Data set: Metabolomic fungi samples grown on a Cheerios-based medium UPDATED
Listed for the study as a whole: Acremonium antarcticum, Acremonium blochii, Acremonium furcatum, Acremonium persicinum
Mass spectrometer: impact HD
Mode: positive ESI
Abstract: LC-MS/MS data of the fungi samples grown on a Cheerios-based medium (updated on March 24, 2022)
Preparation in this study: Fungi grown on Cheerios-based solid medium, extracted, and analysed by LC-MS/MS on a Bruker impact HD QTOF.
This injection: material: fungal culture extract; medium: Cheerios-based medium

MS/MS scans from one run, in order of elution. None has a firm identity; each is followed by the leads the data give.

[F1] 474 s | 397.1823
109.1009 24 C8H13+
123.0406 84
177.0890 27
179.1061 26 C11H15O2+
181.0824 55 C8H14NaO3+
183.0631 36
193.0851 31 C11H13O3+
205.0835 32 C10H14NaO3+
207.0981 32 C10H16NaO3+
209.0784 100
223.0935 42 C10H16NaO4+
237.1078 45 C11H18NaO4+
239.0899 22 C12H15O5+
249.1093 22 C12H18NaO4+
263.1624 22 C16H23O3+
267.1186 70 C12H20NaO5+
268.1150 22
309.1289 22 C14H22NaO6+ (C4H8O2 lost)
394.3431 38
395.2006 40
395.3502 37
397.1835 28 precursor
What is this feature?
Ion C18H30NaO8+, likely [M+Na]+ of C18H30O8; structure open. A better scan would help confirm this.

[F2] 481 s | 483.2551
121.0604 19
122.0958 100
123.0409 87
137.0583 22 C8H9O2+
179.0683 21
181.0835 47 C8H14NaO3+
195.0979 41 C9H16NaO3+
197.0767 28 C8H14NaO4+
209.0786 34
221.1153 28 C13H17O3+
223.0938 27 C10H16NaO4+
235.1293 27 C12H20NaO3+
237.1094 47 C11H18NaO4+
251.1241 27 C12H20NaO4+
253.1023 27 C11H18NaO5+
253.1412 28 C14H21O4+
255.1212 26 C13H19O5+
295.1501 22 C14H24NaO5+
309.1669 19
351.1722 30
481.2448 30
483.2555 28 precursor
Identity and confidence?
Ion formula probably C23H40NaO9+. A better scan would help confirm this.

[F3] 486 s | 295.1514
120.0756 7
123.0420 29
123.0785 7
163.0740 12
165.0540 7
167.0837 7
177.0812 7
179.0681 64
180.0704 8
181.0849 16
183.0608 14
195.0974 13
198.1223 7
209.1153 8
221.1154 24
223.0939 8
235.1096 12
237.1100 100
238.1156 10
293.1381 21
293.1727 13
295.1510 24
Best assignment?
Ion formula probably C14H24NaO5+. A better scan would help confirm this.

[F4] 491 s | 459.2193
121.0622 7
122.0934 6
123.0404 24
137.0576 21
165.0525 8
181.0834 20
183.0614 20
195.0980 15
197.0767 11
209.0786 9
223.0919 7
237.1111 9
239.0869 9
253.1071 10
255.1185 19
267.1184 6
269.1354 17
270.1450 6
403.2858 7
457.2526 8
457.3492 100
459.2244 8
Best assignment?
Likely magnesium adduct ion: MgC16H38N3O8Cl+.

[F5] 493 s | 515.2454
121.0614 38 C6H10NaO+
122.0960 42
123.0414 100
137.0560 61 C6H10NaO2+
153.0473 23
179.0651 30
181.0831 80 C8H14NaO3+
183.0614 40 C7H12NaO4+
195.0992 67 C9H16NaO3+
197.0779 63 C8H14NaO4+
209.0782 68 C9H14NaO4+
223.0945 33 C12H15O4+
237.1109 51 C13H17O4+
255.1191 54 C11H20NaO5+
267.1202 40
269.1381 35 C14H21O5+
295.1492 23 C14H24NaO5+
311.1494 23
323.1463 30 C15H24NaO6+
325.1616 43
383.2063 23 C20H31O7+
385.1788 23
Identity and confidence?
Ion formula probably C23H40NaO11+. A better scan would help confirm this.

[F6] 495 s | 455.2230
121.0612 35 C6H10NaO+
122.0955 32
123.0408 100
137.0556 81 C6H10NaO2+
165.0520 43 C7H10NaO3+
179.0653 33
181.0828 65 C8H14NaO3+
183.0609 41
193.0830 54 C9H14NaO3+
195.0990 37 C9H16NaO3+
209.0769 69 C9H14NaO4+
223.0920 50 C10H16NaO4+
237.1077 40 C11H18NaO4+
239.0877 51 C10H16NaO5+
251.0902 40
253.1055 36 C13H17O5+
255.1234 38
265.1056 34
295.1569 39
323.1482 40
452.4236 34
453.2072 41
Best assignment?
Ion C21H36NaO9+, likely [M+Na]+ of C21H36O9; structure open. A better scan would help confirm this.

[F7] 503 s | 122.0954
77.0389 2 C6H5+ (C2H7N lost)
79.0536 14 C6H7+ (C2H5N lost)
80.0582 2
81.0682 3
92.0476 3
94.0657 2
95.0476 3
105.0446 7
106.0639 32 C7H8N+ (CH4 lost)
107.0722 24 C7H9N+•
108.0782 4
120.0820 7
122.0956 100 precursor
Annotation?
Ion C8H12N+, likely [M+H]+ of C8H11N; structure open.
Structure candidates for C8H11N [M+H]+, most likely first: 2,4,6-Trimethylpyridine, Cc1cc(C)nc(C)c1 0.21 | 3,5-Xylidine, Cc1cc(C)cc(N)c1 0.04 | 2,3-Xylidine, Cc1cccc(N)c1C 0.03 | 2,4-Dimethylaniline, Cc1ccc(N)c(C)c1 0.03 | not listed 0.69

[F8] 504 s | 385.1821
121.0628 13 C6H10NaO+
123.0406 41
125.0189 12
137.0592 27 C8H9O2+
163.0730 8 C8H12NaO2+
164.0809 8
177.0843 9
179.0664 16 C8H12NaO3+
179.1042 9 C9H16NaO2+
181.0837 16
183.0622 33 C7H12NaO4+
195.0990 11 C9H16NaO3+
197.0782 19 C8H14NaO4+
209.0800 11 C11H13O4+
223.0963 9
237.1074 16 C11H18NaO4+
253.1009 16
255.1196 100 C11H20NaO5+
256.1232 17
295.1537 8 C16H23O5+ (CH7NaO3 lost)
383.2053 9
385.1775 9 precursor
Best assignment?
Ion formula probably C17H30NaO8+.
